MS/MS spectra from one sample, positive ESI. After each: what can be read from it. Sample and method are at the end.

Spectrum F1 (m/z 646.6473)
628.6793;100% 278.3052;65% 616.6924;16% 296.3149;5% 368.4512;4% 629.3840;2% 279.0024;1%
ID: The ion is C43H84NO2+. This scan alone may not settle the call. Some main peaks are unassigned, so the spectrum may be mixed. Eluted at 25.5 min.

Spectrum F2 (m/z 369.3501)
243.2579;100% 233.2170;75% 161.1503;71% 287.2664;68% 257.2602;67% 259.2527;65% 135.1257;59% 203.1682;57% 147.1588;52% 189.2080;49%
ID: The ion is C27H45+. This scan alone may not settle the call. Some main peaks are unassigned, so the spectrum may be mixed. Eluted at 25.4 min.

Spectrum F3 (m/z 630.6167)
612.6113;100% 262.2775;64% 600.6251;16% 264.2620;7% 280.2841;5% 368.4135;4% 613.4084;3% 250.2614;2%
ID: Ion formula probably C42H80NO2+. This scan alone may not settle the call. Eluted at 24.6 min.

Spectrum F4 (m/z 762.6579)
745.6821;100% 467.4309;76% 489.4178;41%[C31H55NO3+•] 517.4454;36%[C30H61O6+] 727.6325;35% 545.4777;34%[C32H65O6+] 465.4321;32% 573.5162;25% 463.3961;16%[C26H55O6+] 575.5372;16%[C38H71O3+]
ID: The ion is C47H88NO6+. This scan alone may not settle the call. Eluted at 25.6 min.

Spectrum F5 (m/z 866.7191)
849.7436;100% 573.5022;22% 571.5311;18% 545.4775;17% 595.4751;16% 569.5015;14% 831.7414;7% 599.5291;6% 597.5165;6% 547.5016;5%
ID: The ion is C55H96NO6+. This scan alone may not settle the call. Some main peaks are unassigned, so the spectrum may be mixed. Eluted at 26.1 min.

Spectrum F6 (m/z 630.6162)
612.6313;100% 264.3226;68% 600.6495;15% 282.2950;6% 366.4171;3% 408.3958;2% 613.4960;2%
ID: Likely inorganic or metal-containing ion. Eluted at 24.5 min.

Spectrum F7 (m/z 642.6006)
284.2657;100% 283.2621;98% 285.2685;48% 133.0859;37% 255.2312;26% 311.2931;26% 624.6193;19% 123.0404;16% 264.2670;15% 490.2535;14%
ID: The ion is C39H80NO5+. Eluted at 25.1 min.

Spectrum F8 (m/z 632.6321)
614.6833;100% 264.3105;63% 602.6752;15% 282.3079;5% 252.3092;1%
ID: Likely inorganic or metal-containing ion. Eluted at 25.5 min.

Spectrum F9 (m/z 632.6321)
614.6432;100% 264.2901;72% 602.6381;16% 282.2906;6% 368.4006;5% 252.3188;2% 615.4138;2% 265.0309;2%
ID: Ion formula probably C42H82NO2+. This scan alone may not settle the call. Some main peaks are unassigned, so the spectrum may be mixed. Eluted at 25.3 min.

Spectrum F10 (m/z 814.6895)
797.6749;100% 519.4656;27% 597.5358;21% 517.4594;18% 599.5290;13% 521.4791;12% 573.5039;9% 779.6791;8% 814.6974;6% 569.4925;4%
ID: Ion formula probably C51H92NO6+. This scan alone may not settle the call. Eluted at 25.9 min.

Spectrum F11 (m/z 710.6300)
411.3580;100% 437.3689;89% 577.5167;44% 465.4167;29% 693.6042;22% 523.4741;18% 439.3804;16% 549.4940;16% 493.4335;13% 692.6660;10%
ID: Ion formula probably C43H84NO6+. This scan alone may not settle the call. Eluted at 25.5 min.

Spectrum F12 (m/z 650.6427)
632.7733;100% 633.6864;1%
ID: The ion is C42H84NO3+. This scan alone may not settle the call. Some main peaks are unassigned, so the spectrum may be mixed. Eluted at 24.8 min.

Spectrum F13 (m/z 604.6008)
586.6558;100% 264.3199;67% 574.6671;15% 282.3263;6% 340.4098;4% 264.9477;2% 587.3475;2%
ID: Ion formula probably C40H78NO2+. This scan alone may not settle the call. Some main peaks are unassigned, so the spectrum may be mixed. Eluted at 24.5 min.

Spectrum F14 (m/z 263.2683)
132.1380;100%[C7H18NO+] 104.9919;4% 146.1539;2% 245.2251;1% 245.1524;1% 137.0960;1%
ID: Ion formula probably C14H35N2O2+. Eluted at 24.9 min.

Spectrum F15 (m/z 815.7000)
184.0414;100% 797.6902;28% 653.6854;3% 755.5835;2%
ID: Ion formula probably C47H96N2O6P+. This scan alone may not settle the call. Eluted at 24.7 min.

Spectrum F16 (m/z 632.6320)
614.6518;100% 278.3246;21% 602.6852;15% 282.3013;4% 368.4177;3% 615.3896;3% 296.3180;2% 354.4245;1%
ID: Likely inorganic or metal-containing ion. Eluted at 25.2 min.

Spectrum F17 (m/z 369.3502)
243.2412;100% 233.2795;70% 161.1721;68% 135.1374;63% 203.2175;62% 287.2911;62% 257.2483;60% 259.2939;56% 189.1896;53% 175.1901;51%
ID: The ion is C27H45+. This scan alone may not settle the call. Some main peaks are unassigned, so the spectrum may be mixed. Eluted at 25.6 min.

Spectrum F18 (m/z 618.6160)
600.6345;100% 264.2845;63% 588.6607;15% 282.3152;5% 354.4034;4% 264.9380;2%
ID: Ion formula probably C41H80NO2+. This scan alone may not settle the call. Some main peaks are unassigned, so the spectrum may be mixed. Eluted at 24.9 min.

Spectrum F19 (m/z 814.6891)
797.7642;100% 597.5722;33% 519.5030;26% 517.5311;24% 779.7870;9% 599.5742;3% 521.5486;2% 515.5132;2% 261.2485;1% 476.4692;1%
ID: The ion is C51H92NO6+. This scan alone may not settle the call. Some main peaks are unassigned, so the spectrum may be mixed. Eluted at 25.7 min.

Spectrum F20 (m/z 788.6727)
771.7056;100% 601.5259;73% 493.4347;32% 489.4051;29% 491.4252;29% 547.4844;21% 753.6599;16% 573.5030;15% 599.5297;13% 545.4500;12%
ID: Ion formula probably C49H90NO6+. Eluted at 25.8 min.

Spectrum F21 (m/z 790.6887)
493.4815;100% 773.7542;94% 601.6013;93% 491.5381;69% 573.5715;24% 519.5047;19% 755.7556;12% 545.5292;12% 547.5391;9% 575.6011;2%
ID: Ion formula probably C49H92NO6+. Eluted at 26.1 min.

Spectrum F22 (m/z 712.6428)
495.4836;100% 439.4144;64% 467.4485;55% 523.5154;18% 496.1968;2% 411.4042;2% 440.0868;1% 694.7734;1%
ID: The ion is C43H86NO6+. This scan alone may not settle the call. Eluted at 26.0 min.

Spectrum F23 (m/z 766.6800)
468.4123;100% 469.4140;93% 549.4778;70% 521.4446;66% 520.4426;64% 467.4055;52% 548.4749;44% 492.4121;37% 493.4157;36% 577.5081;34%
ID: Ion formula probably C47H90NO6+. What was isolated is the M+2 isotope of that ion. Eluted at 26.1 min.

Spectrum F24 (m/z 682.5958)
383.3496;100%[C24H47O3+] 465.4153;56% 521.5041;38% 493.4564;30% 665.6579;23% 437.4216;19% 409.3696;17% 549.5490;15% 311.3163;14% 411.3352;13%
ID: Ion formula probably C41H80NO6+. Eluted at 24.6 min.

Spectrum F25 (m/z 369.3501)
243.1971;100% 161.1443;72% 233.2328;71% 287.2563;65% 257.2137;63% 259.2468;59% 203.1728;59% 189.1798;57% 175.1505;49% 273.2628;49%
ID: Ion formula probably C27H45+. This scan alone may not settle the call. Some main peaks are unassigned, so the spectrum may be mixed. Eluted at 25.8 min.

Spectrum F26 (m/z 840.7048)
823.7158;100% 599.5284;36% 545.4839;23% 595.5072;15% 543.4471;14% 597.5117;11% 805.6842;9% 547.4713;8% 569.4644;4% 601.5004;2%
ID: Ion formula probably C53H94NO6+. Some main peaks are unassigned, so the spectrum may be mixed. Eluted at 25.9 min.

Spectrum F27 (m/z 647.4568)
647.4589;100%[precursor] 441.2907;11% 264.2679;8% 265.2714;4% 347.1766;3%[C20H28O3P+] 591.3970;3%[C38H56O3P+] 282.2786;2% 280.2626;2% 628.6418;1% 385.2268;1%
ID: C42H64O3P+; most likely C42H63O3P as [M+H]+. No structure assigned. Class: Benzene and substituted derivatives. Eluted at 24.9 min.
Chance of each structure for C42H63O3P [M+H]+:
  Irgafos 168, CC(C)(C)c1ccc(OP(Oc2ccc(C(C)(C)C)cc2C(C)(C)C)Oc2ccc(C(C)(C)C)cc2C(C)(C)C)c(C(C)(C)C)c1 0.30
  tris(3,5-ditert-butylphenyl) phosphite, CC(C)(C)c1cc(OP(Oc2cc(C(C)(C)C)cc(C(C)(C)C)c2)Oc2cc(C(C)(C)C)cc(C(C)(C)C)c2)cc(C(C)(C)C)c1 0.04
  not listed 0.66

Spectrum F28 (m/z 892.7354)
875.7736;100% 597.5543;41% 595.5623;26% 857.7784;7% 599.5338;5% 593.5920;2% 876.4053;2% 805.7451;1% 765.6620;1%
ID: Ion formula probably C57H98NO6+. Some main peaks are unassigned, so the spectrum may be mixed. Eluted at 26.0 min.

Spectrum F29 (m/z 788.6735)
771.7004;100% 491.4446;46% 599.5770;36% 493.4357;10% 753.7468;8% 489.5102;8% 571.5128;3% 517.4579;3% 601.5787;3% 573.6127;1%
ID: Ion formula probably C49H90NO6+. Some main peaks are unassigned, so the spectrum may be mixed. Eluted at 25.6 min.

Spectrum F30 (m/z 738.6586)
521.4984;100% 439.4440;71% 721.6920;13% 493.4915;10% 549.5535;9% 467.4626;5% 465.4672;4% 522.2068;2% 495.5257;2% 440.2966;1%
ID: Ion formula probably C45H88NO6+. This scan alone may not settle the call. Eluted at 26.0 min.

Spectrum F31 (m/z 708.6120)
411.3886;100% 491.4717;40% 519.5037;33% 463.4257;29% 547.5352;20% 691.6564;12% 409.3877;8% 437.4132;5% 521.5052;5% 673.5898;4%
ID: The ion is C43H82NO6+. This scan alone may not settle the call. Eluted at 24.7 min.

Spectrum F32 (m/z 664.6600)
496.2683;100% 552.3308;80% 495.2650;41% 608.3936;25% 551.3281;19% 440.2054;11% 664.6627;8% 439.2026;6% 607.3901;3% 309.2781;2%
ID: Ion formula probably C43H86NO3+. Some main peaks are unassigned, so the spectrum may be mixed. Eluted at 25.7 min.

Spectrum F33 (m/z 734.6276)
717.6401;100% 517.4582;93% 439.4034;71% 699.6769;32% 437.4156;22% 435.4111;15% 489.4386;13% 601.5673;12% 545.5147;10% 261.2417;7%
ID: Ion formula probably C45H84NO6+. This scan alone may not settle the call. Eluted at 24.9 min.

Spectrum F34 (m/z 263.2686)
132.1379;100%[C7H18NO+] 104.9918;2% 146.1536;2% 245.2272;1% 109.1008;1% 133.1012;1% 95.0848;1%
ID: Ion formula probably C14H35N2O2+. Eluted at 25.2 min.

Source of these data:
Instrument: LTQ Velos ETD
Run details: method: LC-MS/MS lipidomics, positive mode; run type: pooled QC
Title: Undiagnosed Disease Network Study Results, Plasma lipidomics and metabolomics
